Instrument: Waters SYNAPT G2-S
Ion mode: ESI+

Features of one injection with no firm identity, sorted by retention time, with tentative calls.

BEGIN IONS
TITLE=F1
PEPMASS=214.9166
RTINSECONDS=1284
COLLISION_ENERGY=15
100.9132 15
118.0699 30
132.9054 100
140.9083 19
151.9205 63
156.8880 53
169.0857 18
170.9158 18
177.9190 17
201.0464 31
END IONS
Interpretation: Unknown.

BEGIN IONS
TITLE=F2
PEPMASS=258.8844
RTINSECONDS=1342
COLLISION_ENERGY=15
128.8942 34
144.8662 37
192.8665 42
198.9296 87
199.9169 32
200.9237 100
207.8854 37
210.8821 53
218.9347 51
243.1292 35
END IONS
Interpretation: Neutral losses: CH4S to 210.8821. The spectrum may be mixed.

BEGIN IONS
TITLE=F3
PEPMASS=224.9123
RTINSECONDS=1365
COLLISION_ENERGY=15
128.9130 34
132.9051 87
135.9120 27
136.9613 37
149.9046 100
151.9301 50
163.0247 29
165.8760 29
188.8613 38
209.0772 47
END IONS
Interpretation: Not annotated.

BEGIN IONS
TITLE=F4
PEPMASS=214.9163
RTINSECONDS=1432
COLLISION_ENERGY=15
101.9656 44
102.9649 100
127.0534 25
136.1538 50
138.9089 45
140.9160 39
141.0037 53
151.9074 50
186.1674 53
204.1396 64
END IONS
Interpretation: Neutral losses: C2H2O3 to 140.9160.

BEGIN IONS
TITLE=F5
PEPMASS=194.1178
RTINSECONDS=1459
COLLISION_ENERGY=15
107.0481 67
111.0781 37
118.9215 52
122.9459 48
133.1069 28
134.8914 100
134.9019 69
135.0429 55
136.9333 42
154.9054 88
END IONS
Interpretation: Tentative composition C11H16NO2+. The call may need more than this one scan. Much of the strong signal is not assigned to this ion.

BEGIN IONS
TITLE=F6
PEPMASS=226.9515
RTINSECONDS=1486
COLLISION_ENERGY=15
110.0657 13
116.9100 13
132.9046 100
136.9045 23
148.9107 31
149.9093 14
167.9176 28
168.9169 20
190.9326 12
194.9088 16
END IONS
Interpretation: No annotation. The spectrum may be mixed.
